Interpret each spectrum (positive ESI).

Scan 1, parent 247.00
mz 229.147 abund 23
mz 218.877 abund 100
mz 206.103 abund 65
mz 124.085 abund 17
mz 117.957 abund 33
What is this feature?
Likely inorganic or metal-containing ion. A better scan would help confirm this. Elutes at 16.6 min.

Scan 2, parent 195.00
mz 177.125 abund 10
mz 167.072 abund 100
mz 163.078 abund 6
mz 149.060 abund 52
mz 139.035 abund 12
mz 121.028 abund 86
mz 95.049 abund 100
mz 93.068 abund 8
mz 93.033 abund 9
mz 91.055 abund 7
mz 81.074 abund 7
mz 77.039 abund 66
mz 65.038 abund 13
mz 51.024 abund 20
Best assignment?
Not annotated. Elutes at 16.6 min.

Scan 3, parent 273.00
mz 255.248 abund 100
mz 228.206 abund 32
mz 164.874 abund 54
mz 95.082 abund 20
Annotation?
Likely inorganic or metal-containing ion. A better scan would help confirm this. Elutes at 16.6 min.

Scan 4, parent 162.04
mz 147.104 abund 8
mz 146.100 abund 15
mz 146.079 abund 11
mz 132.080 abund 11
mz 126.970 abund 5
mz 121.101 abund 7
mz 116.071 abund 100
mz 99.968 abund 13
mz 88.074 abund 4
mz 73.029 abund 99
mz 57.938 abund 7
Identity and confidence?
Unassigned. Elutes at 16.6 min.

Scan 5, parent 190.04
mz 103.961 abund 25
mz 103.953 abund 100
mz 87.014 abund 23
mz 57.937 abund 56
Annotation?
Likely inorganic or metal-containing ion. A better scan would help confirm this. Elutes at 16.6 min.

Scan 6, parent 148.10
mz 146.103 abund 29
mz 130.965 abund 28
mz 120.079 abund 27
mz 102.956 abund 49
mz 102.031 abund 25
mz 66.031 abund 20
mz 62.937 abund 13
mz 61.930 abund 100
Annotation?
Likely inorganic or metal-containing ion. A better scan would help confirm this. Elutes at 16.6 min.

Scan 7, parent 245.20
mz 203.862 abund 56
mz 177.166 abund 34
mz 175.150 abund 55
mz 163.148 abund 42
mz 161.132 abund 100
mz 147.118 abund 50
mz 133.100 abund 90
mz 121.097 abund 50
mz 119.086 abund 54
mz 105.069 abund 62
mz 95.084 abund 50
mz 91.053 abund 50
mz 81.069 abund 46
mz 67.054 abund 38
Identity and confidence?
Likely inorganic or metal-containing ion. A better scan would help confirm this. Elutes at 16.6 min.

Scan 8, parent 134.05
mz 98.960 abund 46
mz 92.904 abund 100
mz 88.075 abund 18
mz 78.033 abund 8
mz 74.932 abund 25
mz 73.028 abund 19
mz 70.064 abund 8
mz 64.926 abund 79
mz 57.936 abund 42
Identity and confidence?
Likely inorganic or metal-containing ion. Elutes at 16.6 min.

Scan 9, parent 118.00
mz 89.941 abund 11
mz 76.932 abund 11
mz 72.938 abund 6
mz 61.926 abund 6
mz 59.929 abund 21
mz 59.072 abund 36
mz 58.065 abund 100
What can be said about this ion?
Likely inorganic or metal-containing ion. A better scan would help confirm this. Elutes at 16.6 min.

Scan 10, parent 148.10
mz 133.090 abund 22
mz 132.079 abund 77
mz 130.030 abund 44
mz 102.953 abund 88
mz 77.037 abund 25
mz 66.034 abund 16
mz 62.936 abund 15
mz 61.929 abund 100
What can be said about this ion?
Likely inorganic or metal-containing ion. A better scan would help confirm this. Elutes at 16.5 min.

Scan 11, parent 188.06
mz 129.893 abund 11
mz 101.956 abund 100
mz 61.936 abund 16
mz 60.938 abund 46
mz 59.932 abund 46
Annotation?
Likely inorganic or metal-containing ion. A better scan would help confirm this. Elutes at 16.6 min.

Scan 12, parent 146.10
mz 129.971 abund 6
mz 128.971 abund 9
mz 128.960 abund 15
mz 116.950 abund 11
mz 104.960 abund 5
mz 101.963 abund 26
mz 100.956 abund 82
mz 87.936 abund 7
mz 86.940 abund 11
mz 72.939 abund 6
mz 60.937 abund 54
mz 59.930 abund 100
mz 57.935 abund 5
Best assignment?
Likely inorganic or metal-containing ion. Elutes at 16.6 min.

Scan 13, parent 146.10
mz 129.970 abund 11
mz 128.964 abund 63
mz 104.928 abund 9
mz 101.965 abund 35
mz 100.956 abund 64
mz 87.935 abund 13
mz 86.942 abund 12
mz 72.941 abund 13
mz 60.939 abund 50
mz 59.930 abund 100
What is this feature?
Likely inorganic or metal-containing ion. Elutes at 16.6 min.

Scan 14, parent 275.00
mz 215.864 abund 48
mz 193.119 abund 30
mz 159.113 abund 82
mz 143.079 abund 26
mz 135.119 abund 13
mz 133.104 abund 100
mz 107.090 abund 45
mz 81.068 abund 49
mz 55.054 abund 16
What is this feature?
Likely inorganic or metal-containing ion. A better scan would help confirm this. Elutes at 16.6 min.

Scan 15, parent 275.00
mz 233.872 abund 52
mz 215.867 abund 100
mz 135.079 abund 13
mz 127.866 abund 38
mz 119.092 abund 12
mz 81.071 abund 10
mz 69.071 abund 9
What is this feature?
Likely inorganic or metal-containing ion. A better scan would help confirm this. Elutes at 16.6 min.

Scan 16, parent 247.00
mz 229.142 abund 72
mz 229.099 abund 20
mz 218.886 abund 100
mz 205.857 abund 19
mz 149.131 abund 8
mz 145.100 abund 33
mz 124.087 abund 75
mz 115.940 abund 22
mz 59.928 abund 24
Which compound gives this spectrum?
Likely inorganic or metal-containing ion. A better scan would help confirm this. Elutes at 16.6 min.

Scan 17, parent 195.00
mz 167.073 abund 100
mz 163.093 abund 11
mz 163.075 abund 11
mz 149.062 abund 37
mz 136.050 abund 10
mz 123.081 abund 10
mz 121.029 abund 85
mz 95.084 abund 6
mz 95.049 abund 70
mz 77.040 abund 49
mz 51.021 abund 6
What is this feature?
Unknown. Elutes at 16.6 min.

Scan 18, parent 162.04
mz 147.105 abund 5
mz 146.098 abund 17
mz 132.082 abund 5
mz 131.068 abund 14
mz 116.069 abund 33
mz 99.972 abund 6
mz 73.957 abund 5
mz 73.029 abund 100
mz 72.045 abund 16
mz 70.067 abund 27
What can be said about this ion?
Small ions: 73.029 C3H5O2+, 72.045 C3H6NO+. Elutes at 16.6 min.

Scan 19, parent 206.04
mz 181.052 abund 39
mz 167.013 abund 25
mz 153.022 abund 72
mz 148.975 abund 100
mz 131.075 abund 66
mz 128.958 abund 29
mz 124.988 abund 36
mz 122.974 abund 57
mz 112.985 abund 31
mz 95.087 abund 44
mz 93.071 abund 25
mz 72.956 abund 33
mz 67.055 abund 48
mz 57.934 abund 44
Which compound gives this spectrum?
No annotation. Elutes at 16.5 min.

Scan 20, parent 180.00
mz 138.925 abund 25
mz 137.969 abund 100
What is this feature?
Likely inorganic or metal-containing ion. A better scan would help confirm this. Elutes at 16.6 min.

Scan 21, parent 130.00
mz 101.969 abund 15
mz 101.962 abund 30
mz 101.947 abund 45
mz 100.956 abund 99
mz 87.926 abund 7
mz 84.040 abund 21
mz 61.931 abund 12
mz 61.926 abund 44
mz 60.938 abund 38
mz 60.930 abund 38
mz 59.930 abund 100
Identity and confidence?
Likely inorganic or metal-containing ion. Elutes at 16.6 min.

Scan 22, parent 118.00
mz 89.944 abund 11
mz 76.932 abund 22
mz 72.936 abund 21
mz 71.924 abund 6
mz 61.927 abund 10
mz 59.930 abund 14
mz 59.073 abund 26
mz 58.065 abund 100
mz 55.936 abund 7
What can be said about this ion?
Likely inorganic or metal-containing ion. A better scan would help confirm this. Elutes at 16.6 min.

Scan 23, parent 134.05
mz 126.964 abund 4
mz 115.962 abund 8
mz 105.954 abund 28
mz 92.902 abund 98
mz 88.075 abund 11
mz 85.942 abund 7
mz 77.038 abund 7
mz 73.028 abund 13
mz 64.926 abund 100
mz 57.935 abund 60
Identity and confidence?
Likely inorganic or metal-containing ion. Elutes at 16.5 min.

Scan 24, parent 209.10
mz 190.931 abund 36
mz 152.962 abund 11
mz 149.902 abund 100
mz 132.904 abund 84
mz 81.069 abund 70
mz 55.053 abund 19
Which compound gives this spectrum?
Likely inorganic or metal-containing ion. A better scan would help confirm this. Elutes at 16.6 min.

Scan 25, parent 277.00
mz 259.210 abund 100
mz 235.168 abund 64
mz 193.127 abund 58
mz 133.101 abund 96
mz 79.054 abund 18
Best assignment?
Likely inorganic or metal-containing ion. A better scan would help confirm this. Elutes at 16.6 min.

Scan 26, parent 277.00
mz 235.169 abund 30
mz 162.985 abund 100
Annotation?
Likely inorganic or metal-containing ion. A better scan would help confirm this. Elutes at 16.6 min.

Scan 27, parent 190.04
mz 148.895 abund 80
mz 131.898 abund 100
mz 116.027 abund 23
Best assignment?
Likely inorganic or metal-containing ion. A better scan would help confirm this. Elutes at 16.6 min.

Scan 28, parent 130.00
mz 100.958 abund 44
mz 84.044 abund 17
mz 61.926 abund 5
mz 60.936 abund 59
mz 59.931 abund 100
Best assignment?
Likely inorganic or metal-containing ion. A better scan would help confirm this. Elutes at 16.6 min.

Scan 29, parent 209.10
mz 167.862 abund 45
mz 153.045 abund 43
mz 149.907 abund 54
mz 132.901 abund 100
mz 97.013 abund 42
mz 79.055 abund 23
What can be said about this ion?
Likely inorganic or metal-containing ion. A better scan would help confirm this. Elutes at 16.6 min.

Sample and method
Organism or sample type: Mus musculus
Acquired on: ABI Sciex 5600 TripleTOF
Material: serum
Treatment: none (chow diet)
Genotype: Ahr knockout (Ahr-/-)
This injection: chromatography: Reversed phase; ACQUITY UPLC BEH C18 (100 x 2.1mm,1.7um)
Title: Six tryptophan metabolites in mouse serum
